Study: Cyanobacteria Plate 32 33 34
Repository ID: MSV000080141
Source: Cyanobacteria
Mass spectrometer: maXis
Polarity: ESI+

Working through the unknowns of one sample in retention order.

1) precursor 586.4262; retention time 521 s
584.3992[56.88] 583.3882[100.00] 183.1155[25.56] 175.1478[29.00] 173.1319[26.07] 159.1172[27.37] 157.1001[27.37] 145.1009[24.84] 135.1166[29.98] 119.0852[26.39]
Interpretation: Fragments with one fitting formula: 173.1319 C13H17+, 159.1172 C12H15+, 145.1009 C11H13+, 135.1166 C10H15+, 119.0852 C9H11+.

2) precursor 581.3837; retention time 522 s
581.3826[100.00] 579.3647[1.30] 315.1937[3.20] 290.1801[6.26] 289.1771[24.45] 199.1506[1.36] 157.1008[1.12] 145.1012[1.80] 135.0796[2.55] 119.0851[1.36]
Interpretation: Best ion formula, uncertain: C36H53O6+.

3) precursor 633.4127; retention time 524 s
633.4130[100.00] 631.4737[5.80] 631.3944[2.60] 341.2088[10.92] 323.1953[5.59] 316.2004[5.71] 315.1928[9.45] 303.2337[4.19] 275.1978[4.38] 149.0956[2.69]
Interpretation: Not annotated.

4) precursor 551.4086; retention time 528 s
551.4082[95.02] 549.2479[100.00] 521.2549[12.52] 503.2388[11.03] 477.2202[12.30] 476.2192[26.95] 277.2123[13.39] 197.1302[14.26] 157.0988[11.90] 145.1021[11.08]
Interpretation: Fragments with one fitting formula: 145.1021 C11H13+.

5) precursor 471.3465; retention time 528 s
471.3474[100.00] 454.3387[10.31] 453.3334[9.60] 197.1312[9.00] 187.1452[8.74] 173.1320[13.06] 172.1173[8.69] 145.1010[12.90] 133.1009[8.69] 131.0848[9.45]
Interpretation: Composition C30H47O4+; not identified further.

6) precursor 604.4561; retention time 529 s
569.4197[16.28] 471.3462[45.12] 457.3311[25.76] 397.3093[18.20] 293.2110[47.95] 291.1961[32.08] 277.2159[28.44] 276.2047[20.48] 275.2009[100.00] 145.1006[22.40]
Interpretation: Likely formula C36H58O6 ([M+NH4]+, ion C36H62NO6+).
Peak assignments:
- 145.1006 C11H13+
- 275.2009 C18H27O2+
- 277.2159 C18H29O2+
- 291.1961 C18H27O3+
- 293.2110 C18H29O3+
- 397.3093 C27H41O2+
- 457.3311 C29H45O4+
- 471.3462 C30H47O4+
- 569.4197 C36H57O5+ (H2O + NH3 lost)

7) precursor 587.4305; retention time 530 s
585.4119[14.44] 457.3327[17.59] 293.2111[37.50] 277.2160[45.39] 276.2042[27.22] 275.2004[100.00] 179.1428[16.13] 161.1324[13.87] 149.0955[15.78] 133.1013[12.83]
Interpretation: Likely formula C36H58O6 ([M+H]+, ion C36H59O6+).
Peak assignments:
- 133.1013 C10H13+
- 149.0955 C10H13O+
- 161.1324 C12H17+
- 179.1428 C12H19O+
- 275.2004 C18H27O2+
- 277.2160 C18H29O2+
- 293.2111 C18H29O3+
- 457.3327 C29H45O4+

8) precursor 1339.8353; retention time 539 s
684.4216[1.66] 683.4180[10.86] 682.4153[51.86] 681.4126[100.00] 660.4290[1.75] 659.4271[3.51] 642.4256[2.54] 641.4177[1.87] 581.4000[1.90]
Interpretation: Composition C84H116NaO12+; not identified further. Some main peaks are unassigned, so the spectrum may be mixed.

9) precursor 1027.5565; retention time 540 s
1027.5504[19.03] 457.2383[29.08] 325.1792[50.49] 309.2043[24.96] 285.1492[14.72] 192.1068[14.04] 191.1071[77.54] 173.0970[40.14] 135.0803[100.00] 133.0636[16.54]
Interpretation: Best ion formula, uncertain: C63H79O12+.
Peak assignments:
- 133.0636 C9H9O+
- 135.0803 C9H11O+
- 173.0970 C12H13O+
- 191.1071 C12H15O2+
- 285.1492 C18H21O3+
- 309.2043 C18H29O4+
- 325.1792 C21H25O3+
- 457.2383 C30H33O4+
- 1027.5504 C63H79O12+ (precursor)

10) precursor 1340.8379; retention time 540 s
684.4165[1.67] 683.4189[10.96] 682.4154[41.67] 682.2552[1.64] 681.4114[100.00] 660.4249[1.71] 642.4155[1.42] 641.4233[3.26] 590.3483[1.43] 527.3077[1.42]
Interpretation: Composition C84H116NaO12+; not identified further. What was isolated is the M+1 isotope of that ion.

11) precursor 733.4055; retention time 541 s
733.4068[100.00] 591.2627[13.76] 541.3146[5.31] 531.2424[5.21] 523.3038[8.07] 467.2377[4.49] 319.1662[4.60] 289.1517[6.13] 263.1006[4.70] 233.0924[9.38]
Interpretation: Unknown.

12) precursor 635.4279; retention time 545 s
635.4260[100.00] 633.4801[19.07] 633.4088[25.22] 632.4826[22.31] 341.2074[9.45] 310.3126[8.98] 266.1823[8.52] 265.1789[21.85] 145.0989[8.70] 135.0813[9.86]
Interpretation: Fragments with one fitting formula: 135.0813 C9H11O+.

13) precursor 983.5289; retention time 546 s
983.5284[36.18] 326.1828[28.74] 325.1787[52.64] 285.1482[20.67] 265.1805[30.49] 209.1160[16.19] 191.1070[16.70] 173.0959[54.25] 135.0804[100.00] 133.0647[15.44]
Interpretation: Not annotated.

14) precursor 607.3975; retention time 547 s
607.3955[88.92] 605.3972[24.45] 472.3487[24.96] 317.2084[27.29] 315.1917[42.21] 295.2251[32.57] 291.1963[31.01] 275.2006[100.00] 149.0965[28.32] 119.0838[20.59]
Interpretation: Fragments with one fitting formula: 149.0965 C10H13O+.

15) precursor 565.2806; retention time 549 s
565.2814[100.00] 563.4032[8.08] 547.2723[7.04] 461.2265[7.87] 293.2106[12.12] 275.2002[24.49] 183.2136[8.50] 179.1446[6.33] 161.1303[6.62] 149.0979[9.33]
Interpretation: No confident match or formula.

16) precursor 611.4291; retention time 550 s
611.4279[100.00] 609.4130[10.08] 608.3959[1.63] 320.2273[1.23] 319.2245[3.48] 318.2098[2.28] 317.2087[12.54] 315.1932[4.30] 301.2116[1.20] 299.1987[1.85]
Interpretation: Tentative formulas, best first: C33H59N2O8+ 0.40.

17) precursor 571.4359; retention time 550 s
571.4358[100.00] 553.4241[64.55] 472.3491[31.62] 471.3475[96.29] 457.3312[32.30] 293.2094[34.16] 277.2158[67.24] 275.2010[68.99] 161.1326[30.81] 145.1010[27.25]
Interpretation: Best ion formula, uncertain: C36H59O5+.
Peak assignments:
- 145.1010 C11H13+
- 161.1326 C12H17+
- 275.2010 C18H27O2+
- 277.2158 C18H29O2+
- 293.2094 C18H29O3+
- 457.3312 C29H45O4+
- 471.3475 C30H47O4+
- 553.4241 C36H57O4+ (H2O lost)
- 571.4358 C36H59O5+ (precursor)

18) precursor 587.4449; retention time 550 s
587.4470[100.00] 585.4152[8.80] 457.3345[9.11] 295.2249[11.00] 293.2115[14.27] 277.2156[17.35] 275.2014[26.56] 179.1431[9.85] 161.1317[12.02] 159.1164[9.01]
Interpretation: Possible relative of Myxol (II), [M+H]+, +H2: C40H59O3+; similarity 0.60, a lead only. Fragments with one fitting formula: 161.1317 C12H17+, 159.1164 C12H15+.

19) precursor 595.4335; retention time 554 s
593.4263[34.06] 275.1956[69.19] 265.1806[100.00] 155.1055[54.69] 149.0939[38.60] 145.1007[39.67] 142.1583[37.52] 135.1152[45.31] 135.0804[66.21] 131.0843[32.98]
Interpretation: Fragments with one fitting formula: 145.1007 C11H13+, 142.1583 C9H20N+.

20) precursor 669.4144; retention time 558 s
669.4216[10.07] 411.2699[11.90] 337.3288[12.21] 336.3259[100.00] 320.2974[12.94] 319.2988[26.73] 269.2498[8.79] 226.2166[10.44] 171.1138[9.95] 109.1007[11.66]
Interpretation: Fragments with one fitting formula: 109.1007 C8H13+.

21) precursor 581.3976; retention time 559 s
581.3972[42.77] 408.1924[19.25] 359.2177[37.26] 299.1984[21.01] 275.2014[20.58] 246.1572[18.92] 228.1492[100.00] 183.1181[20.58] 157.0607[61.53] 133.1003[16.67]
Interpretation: Unassigned.

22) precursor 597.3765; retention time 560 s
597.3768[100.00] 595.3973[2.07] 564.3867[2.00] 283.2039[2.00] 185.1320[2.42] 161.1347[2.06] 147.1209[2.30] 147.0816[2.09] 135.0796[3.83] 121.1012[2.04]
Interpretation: Best ion formula, uncertain: C34H54NaO7+.

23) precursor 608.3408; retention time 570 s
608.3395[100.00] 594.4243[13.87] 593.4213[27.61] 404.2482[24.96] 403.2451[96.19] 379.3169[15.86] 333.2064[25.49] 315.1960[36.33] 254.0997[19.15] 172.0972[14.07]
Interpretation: Fragments with one fitting formula: 172.0972 C8H14NO3+.

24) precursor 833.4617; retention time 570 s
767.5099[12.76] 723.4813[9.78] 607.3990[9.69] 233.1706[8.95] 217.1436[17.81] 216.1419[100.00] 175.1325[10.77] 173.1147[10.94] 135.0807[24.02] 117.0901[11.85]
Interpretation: Best ion formula, uncertain: C48H61N6O7+. Some main peaks are unassigned, so the spectrum may be mixed.

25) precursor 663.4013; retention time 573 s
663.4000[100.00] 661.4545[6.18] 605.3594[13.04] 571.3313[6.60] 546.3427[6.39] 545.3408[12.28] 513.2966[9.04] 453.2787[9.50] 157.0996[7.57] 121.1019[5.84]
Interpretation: Fragments with one fitting formula: 121.1019 C9H13+.

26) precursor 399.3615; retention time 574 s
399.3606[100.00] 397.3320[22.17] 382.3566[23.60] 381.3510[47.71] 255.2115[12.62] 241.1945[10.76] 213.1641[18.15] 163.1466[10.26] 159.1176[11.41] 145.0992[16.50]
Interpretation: Composition C28H47O+; not identified further.

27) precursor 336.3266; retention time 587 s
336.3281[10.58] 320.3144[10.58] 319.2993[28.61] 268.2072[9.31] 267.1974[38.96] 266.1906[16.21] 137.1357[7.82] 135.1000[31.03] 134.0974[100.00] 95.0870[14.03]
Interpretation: Best ion formula, uncertain: C22H42NO+.
Peak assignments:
- 134.0974 C9H12N+
- 319.2993 C22H39O+ (NH3 lost)
- 336.3281 C22H42NO+ (precursor)

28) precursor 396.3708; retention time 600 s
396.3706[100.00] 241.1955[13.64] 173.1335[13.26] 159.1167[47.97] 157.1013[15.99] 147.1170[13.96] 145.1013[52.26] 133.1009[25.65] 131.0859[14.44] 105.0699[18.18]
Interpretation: Best ion formula, uncertain: C29H47+. What was isolated is the M+1 isotope of that ion.

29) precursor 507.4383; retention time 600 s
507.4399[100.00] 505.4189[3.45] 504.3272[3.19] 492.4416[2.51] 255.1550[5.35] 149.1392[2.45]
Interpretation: Best ion formula, uncertain: C30H60NaO4+.

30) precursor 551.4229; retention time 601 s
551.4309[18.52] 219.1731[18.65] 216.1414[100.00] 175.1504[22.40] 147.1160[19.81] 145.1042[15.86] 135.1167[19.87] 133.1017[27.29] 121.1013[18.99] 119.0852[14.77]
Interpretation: Fragments with one fitting formula: 135.1167 C10H15+, 133.1017 C10H13+, 121.1013 C9H13+, 119.0852 C9H11+.
